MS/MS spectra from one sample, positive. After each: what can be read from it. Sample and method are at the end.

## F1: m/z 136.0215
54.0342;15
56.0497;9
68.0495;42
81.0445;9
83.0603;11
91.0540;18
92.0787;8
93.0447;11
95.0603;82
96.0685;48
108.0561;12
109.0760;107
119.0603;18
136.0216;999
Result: Ion formula probably C7H6NS+. A better scan would help confirm this. Retention 890 s.

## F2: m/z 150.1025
54.0835;43
91.0544;70 [C7H7+ (CH5N3 lost)]
95.0603;60 [C5H7N2+ (C3H5N lost)]
95.0732;51
108.9043;459
109.0762;226 [C6H9N2+ (C2H3N lost)]
110.0837;116
123.0921;119 [C7H11N2+ (HCN lost)]
133.0761;87 [C8H9N2+ (NH3 lost)]
150.1023;999 [precursor]
Result: Composition C8H12N3+; not identified further. Retention 890 s.

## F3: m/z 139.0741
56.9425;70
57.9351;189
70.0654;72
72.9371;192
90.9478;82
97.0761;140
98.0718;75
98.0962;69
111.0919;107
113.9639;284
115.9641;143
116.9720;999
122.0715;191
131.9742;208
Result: Reads as inorganic or metal-containing ion. Retention 893 s.

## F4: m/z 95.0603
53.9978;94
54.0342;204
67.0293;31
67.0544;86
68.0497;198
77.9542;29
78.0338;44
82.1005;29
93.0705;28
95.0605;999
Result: Mass differences fit NH3 to 78.0338, HCN to 68.0497, C2H4 to 67.0293. By mass alone: 78.0338 C5H4N+, 68.0497 C4H6N+, 67.0544 C5H7+, 67.0293 C3H3N2+, 54.0342 C3H4N+. Retention 893 s.

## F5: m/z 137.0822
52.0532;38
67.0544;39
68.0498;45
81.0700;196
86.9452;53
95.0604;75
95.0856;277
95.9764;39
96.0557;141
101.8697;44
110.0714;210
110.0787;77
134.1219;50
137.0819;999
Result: Composition C6H9N4+; not identified further. Retention 893 s.

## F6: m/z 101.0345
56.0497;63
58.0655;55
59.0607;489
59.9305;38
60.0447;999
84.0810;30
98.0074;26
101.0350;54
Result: Ion formula probably C3H5N2O2+. Much of the strong signal is not assigned to this ion. Retention 893 s.

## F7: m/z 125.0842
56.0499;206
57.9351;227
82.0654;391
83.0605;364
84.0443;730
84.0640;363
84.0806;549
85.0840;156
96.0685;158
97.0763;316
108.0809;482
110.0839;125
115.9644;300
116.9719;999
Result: By mass alone: 108.0809 C7H10N+, 97.0763 C5H9N2+, 84.0806 C5H10N+, 84.0443 C4H6NO+, 83.0605 C4H7N2+, 82.0654 C5H8N+, 56.0499 C3H6N+. Retention 894 s.

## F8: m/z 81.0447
54.0342;999 [C3H4N+ (HCN lost)]
79.0544;35
81.0449;427 [precursor]
Result: Ion C4H5N2+, likely [M+H]+ of C4H4N2; structure open. A better scan would help confirm this. Retention 895 s.
Structure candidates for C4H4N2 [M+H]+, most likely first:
  Pyrimidine, c1cncnc1: 0.30
  Pyrazine, c1cnccn1: 0.26
  Pyridazine, c1ccnnc1: 0.10
  not listed: 0.34

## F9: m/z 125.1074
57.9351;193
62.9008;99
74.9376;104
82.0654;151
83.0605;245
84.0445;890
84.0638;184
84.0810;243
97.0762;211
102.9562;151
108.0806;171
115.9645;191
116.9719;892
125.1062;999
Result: Ion formula probably C7H13N2+. Retention 896 s.

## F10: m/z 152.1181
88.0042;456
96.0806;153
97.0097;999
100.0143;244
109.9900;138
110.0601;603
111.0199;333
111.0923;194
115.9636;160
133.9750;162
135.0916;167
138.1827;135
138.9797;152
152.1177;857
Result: Composition C8H14N3+; not identified further. This ion alone may not settle the call. Much of the strong signal is not assigned to this ion. Retention 902 s.

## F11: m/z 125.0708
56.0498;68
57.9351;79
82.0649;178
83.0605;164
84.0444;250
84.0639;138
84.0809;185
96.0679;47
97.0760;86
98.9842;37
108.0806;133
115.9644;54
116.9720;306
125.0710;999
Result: Ion formula probably C6H9N2O+. Retention 902 s.

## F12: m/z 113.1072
56.0498;73 [C3H6N+ (C3H7N lost)]
58.0654;106 [C3H8N+ (C3H5N lost)]
69.0448;999 [C3H5N2+ (C3H8 lost)]
70.0652;348 [C4H8N+ (C2H5N lost)]
71.0603;69 [C3H7N2+ (C3H6 lost)]
72.0808;53 [C4H10N+ (C2H3N lost)]
81.0449;63
83.0605;79 [C4H7N2+ (C2H6 lost)]
90.0007;377
95.0602;66
96.0808;340 [C6H10N+ (NH3 lost)]
99.0060;441
108.0111;58
113.1073;565 [precursor]
Result: Ion C6H13N2+, likely [M+H]+ of C6H12N2; structure open. Retention 903 s.

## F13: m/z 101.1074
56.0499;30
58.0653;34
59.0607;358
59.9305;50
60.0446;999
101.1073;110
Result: Ion formula probably C5H13N2+. This ion alone may not settle the call. Much of the strong signal is not assigned to this ion. Retention 904 s.

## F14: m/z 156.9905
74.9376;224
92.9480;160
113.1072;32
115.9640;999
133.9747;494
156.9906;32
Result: Reads as inorganic or metal-containing ion. Retention 906 s.

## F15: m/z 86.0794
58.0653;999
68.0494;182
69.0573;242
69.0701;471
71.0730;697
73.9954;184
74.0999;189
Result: Ion formula probably C4H9N2+. What was isolated is the M+1 isotope of that ion. Retention 909 s.

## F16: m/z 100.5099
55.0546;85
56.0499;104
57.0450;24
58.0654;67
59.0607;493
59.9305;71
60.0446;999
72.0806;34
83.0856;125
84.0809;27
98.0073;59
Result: Unknown. Retention 910 s.

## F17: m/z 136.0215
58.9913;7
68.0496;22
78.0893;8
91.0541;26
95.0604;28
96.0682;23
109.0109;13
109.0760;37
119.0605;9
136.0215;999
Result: Ion formula probably C7H6NS+. Retention 910 s.

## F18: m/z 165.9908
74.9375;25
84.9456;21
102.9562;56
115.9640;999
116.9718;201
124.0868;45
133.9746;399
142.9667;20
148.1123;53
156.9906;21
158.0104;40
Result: Reads as inorganic or metal-containing ion. Retention 911 s.

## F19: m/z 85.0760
56.0498;50 [C3H6N+ (CH3N lost)]
57.0450;68 [C2H5N2+ (C2H4 lost)]
58.0655;138 [C3H8N+ (HCN lost)]
68.0497;267 [C4H6N+ (NH3 lost)]
85.0760;999 [precursor]
Result: Ion C4H9N2+, likely [M+H]+ of C4H8N2; structure open. Retention 911 s.
Structure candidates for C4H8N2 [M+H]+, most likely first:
  4-aminobutanenitrile, N#CCCCN: 0.06
  2-methylpropane-1,3-diimine, CC(C=N)C=N: 0.04
  not listed: 0.90

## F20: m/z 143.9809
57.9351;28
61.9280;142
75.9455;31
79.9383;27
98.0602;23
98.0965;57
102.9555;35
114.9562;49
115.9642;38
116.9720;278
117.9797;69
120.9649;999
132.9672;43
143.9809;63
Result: Reads as inorganic or metal-containing ion. Retention 914 s.

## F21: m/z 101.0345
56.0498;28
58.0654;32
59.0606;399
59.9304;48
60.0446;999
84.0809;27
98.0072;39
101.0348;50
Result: Ion formula probably C3H5N2O2+. Much of the strong signal is not assigned to this ion. Retention 916 s.

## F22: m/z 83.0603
55.0546;101
56.0498;712 [C3H6N+ (HCN lost)]
83.0603;999 [precursor]
Result: Ion C4H7N2+, likely [M+H]+ of C4H6N2; structure open. Class: Azoles. A better scan would help confirm this. Retention 917 s.
Structure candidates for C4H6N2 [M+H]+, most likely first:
  Fomepizole, Cc1cn[nH]c1: 0.47
  4-methylimidazole, Cc1cnc[nH]1: 0.05
  N-methylpyrazole, Cn1cccn1: 0.03
  not listed: 0.45

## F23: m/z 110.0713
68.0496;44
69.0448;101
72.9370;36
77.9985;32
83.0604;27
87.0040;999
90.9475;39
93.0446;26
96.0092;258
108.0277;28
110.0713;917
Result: Ion C5H8N3+, likely [M+H]+ of C5H7N3; structure open. Much of the strong signal is not assigned to this ion. Retention 918 s.

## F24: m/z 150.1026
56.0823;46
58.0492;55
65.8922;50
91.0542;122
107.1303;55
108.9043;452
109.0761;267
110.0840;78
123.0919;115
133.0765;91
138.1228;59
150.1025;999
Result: Ion formula probably C8H12N3+. Retention 919 s.

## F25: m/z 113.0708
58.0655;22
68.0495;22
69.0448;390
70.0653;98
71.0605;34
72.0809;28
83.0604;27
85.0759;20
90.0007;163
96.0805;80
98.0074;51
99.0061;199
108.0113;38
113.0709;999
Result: Ion C5H9N2O+, likely [M+H]+ of C5H8N2O; structure open. Retention 919 s.

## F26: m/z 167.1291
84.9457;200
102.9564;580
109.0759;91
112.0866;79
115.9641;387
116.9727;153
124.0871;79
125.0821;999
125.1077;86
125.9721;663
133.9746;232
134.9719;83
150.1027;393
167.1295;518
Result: Composition C8H15N4+; not identified further. Retention 921 s.

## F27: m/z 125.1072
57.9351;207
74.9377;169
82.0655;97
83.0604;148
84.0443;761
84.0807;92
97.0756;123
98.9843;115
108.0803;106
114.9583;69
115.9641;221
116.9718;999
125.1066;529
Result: Ion formula probably C7H13N2+. Retention 921 s.

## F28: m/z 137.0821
54.0342;67 [C3H4N+ (C3H5N3 lost)]
55.0420;79
76.0354;58
81.0700;142
95.0603;126 [C5H7N2+ (CH2N2 lost)]
95.0855;237
96.0557;159 [C4H6N3+ (C2H3N lost)]
110.0711;182 [C5H8N3+ (HCN lost)]
137.0818;999 [precursor]
Result: Composition C6H9N4+; not identified further. Retention 921 s.

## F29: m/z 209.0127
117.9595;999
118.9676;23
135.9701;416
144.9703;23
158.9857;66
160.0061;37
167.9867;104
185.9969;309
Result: Reads as inorganic or metal-containing ion. Retention 923 s.

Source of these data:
Organism or sample type: Homo sapiens
Preparation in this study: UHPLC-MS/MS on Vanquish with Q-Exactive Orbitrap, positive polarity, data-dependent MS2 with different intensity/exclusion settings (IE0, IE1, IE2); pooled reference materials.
Treatment: nonsmokers
Method: LC-MS/MS positive, data-dependent MS2 setting IE1
Material: urine
Dataset: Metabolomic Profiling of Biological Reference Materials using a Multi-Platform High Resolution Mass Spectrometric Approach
